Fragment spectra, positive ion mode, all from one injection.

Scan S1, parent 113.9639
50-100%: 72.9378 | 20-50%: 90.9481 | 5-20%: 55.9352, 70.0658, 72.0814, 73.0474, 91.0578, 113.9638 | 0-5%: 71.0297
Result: Reads as iron adduct ion (FeC2H4NO+). Retention 0.5 min.

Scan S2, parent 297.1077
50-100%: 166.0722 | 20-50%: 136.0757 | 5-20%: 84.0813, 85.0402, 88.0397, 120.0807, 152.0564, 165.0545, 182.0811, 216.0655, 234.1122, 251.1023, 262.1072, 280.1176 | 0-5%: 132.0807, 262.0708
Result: [M+H]+ of C13H16N2O6; a weak lead is Aspartyltyrosine, NC(CC(=O)O)C(=O)NC(Cc1ccc(O)cc1)C(=O)O or something close to it. Likely class: Carboxylic acids and derivatives. Retention 0.5 min.
Annotated peaks: 262.0708: C13H12NO5+ (H2O + NH3 lost); 251.1023: C12H15N2O4+ (CH2O2 lost); 216.0655: C12H10NO3+ (CH7NO3 lost); 182.0811: C9H12NO3+; 166.0722: C5H12NO5+; 165.0545: C9H9O3+; 152.0564: C4H10NO5+; 136.0757: C8H10NO+; 132.0807: C9H10N+; 120.0807: C8H10N+; 88.0397: C3H6NO2+; 85.0402: C3H5N2O+; 84.0813: C5H10N+
Possible structures for C13H16N2O6 [M+H]+ (probability): Aspartyltyrosine, NC(CC(=O)O)C(=O)NC(Cc1ccc(O)cc1)C(=O)O: 0.60; NC(CC(=O)NC(Cc1ccc(O)cc1)C(=O)O)C(=O)O: 0.08; not listed: 0.32

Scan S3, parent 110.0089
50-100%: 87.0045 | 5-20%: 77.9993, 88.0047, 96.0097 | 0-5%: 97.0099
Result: Reads as magnesium adduct ion (MgC3H4NO2+). Retention 0.6 min.

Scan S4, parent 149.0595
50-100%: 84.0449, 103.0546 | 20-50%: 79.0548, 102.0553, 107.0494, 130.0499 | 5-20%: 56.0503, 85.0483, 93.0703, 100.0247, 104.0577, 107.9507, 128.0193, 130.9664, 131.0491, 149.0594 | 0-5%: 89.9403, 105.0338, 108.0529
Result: C9H9O2+; most likely C9H8O2 as [M+H]+. No structure assigned. Some main peaks are unassigned, so the spectrum may be mixed. Retention 0.5 min.

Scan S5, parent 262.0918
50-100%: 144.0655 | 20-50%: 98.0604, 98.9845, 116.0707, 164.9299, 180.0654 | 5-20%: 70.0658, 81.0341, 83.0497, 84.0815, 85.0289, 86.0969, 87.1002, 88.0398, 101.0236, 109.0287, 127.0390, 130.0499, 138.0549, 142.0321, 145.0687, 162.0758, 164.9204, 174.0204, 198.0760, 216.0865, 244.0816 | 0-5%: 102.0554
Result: Tentatively 2-(3-carboxypropanoylamino)hexanedioic acid, O=C(O)CCCC(NC(=O)CCC(=O)O)C(=O)O (C10H15NO7, [M+H]+). Likely class: Carboxylic acids and derivatives. Retention 0.5 min.
Annotated peaks: 244.0816: C10H14NO6+ (H2O lost); 216.0865: C9H14NO5+ (CH2O2 lost); 198.0760: C9H12NO4+ (CH2O2 + H2O lost); 180.0654: C9H10NO3+ (CH6O4 lost); 162.0758: C6H12NO4+; 144.0655: C6H10NO3+; 138.0549: C7H8NO2+; 130.0499: C5H8NO3+; 127.0390: C6H7O3+; 116.0707: C5H10NO2+; 109.0287: C6H5O2+; 102.0554: C4H8NO2+; 101.0236: C4H5O3+; 98.0604: C5H8NO+; 88.0398: C3H6NO2+; 86.0969: C5H12N+; 85.0289: C4H5O2+; 84.0815: C5H10N+; 83.0497: C5H7O+; 81.0341: C5H5O+; 70.0658: C4H8N+
Possible structures for C10H15NO7 [M+H]+ (probability): 2-(3-carboxypropanoylamino)hexanedioic acid, O=C(O)CCCC(NC(=O)CCC(=O)O)C(=O)O: 0.68; not listed: 0.32

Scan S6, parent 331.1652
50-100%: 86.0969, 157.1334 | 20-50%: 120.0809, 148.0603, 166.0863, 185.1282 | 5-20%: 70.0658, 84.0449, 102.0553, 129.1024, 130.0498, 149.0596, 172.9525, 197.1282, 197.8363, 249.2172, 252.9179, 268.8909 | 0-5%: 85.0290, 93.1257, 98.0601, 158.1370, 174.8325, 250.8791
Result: Best ion formula, uncertain: C18H23N2O4+. Retention 0.5 min.
Annotated peaks: 197.1282: C10H17N2O2+; 185.1282: C9H17N2O2+; 166.0863: C9H12NO2+; 157.1334: C8H17N2O+; 149.0596: C9H9O2+; 148.0603: C5H10NO4+; 130.0498: C5H8NO3+; 129.1024: C6H13N2O+; 120.0809: C8H10N+; 102.0553: C4H8NO2+; 98.0601: C5H8NO+; 86.0969: C5H12N+; 85.0290: C4H5O2+; 84.0449: C4H6NO+; 70.0658: C4H8N+

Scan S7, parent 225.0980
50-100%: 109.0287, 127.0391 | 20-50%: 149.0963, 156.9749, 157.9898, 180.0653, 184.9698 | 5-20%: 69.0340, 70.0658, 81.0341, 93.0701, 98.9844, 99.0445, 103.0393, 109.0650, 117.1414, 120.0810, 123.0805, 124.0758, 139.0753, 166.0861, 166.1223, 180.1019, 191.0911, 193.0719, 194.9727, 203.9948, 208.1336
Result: Best ion formula, uncertain: C9H13N4O3+. Retention 0.5 min.
Annotated peaks: 193.0719: C8H9N4O2+ (CH4O lost); 127.0391: C6H7O3+ (C3H6N4 lost); 124.0758: C7H10NO+; 120.0810: C8H10N+; 109.0650: C7H9O+; 109.0287: C6H5O2+; 103.0393: C4H7O3+; 99.0445: C5H7O2+; 93.0701: C7H9+; 81.0341: C5H5O+; 70.0658: C4H8N+; 69.0340: C4H5O+

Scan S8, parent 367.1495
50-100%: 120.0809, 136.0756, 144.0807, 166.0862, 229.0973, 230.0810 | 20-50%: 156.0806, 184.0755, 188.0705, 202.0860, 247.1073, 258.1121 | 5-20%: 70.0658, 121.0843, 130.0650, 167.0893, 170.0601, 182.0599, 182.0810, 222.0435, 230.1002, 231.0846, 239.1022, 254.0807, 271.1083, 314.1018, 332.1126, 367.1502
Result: C17H23N2O7+; most likely C17H22N2O7 as [M+H]+. No structure assigned. Retention 0.5 min.
Annotated peaks: 367.1502: precursor; 332.1126: C17H18NO6+ (H2O + NH3 lost); 314.1018: C17H16NO5+ (2 H2O + NH3 lost); 271.1083: C15H15N2O3+ (C2H8O4 lost); 258.1121: C15H16NO3+; 254.0807: C15H12NO3+; 247.1073: C13H15N2O3+; 239.1022: C11H15N2O4+; 230.0810: C13H12NO3+; 229.0973: C13H13N2O2+; 202.0860: C12H12NO2+; 188.0705: C11H10NO2+; 184.0755: C12H10NO+; 182.0810: C9H12NO3+; 182.0599: C12H8NO+; 170.0601: C11H8NO+; 166.0862: C9H12NO2+; 156.0806: C11H10N+; 144.0807: C10H10N+; 136.0756: C8H10NO+; 130.0650: C9H8N+; 120.0809: C8H10N+; 70.0658: C4H8N+
Possible structures for C17H22N2O7 [M+H]+ (probability): Tryptophan 2-C-mannoside, NC(Cc1c(C2OC(CO)C(O)C(O)C2O)[nH]c2ccccc12)C(=O)O: 0.28; 1-beta-D-Glucopyranosyl-L-tryptophan, NC(Cc1cn(C2OC(CO)C(O)C(O)C2O)c2ccccc12)C(=O)O: 0.07; not listed: 0.65

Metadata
Sample origin: Homo sapiens
MS platform: Q Exactive
Study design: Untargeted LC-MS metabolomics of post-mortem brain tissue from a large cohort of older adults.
Material: brain tissue
Data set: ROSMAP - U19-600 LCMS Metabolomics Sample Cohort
